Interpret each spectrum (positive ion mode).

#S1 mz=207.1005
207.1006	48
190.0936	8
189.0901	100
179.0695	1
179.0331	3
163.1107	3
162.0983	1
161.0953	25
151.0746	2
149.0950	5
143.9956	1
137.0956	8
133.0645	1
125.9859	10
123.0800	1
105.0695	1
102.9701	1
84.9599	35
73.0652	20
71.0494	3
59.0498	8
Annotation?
Losses from the precursor: H2O to 189.0901, CH2O2 to 161.0953. Fragment formulas: 189.0901 C12H13O2+, 161.0953 C11H13O+, 149.0950 C10H13O+, 137.0956 C9H13O+, 73.0652 C4H9O+, 59.0498 C3H7O+. Ion C12H15O3+, likely [M+H]+ of C12H14O3; structure open. Estimated probability 0.88. Eluted at 8.3 min.

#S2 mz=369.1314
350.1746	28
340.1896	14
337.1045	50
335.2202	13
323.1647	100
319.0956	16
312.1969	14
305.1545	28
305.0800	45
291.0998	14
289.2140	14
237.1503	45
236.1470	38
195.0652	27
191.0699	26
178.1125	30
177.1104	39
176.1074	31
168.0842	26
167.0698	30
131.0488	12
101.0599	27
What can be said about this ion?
Main product ions: 305.0800 C19H13O4+, 167.0698 C9H11O3+. Tentative composition C21H21O6+. Much of the strong signal is not assigned to this ion. Eluted at 8.2 min.

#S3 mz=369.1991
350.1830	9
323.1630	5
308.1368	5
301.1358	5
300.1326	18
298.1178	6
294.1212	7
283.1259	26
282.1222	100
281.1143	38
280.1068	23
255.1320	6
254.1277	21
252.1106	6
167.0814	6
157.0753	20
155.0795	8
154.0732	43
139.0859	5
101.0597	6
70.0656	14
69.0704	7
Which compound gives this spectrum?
Fragments with one fitting formula: 157.0753 C10H9N2+, 70.0656 C4H8N+, 69.0704 C5H9+. Formula candidates: C18H29N2O6+ (score 0.23, explains 68%). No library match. Eluted at 8.3 min.

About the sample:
Organisms in the study include: Bacteria, Fungi
Acquired on: Q Exactive Plus
Study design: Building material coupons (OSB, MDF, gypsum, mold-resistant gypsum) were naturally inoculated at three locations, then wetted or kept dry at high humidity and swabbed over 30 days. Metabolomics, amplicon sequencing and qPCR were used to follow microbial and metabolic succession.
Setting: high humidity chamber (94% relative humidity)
Material: building material coupon swab
Data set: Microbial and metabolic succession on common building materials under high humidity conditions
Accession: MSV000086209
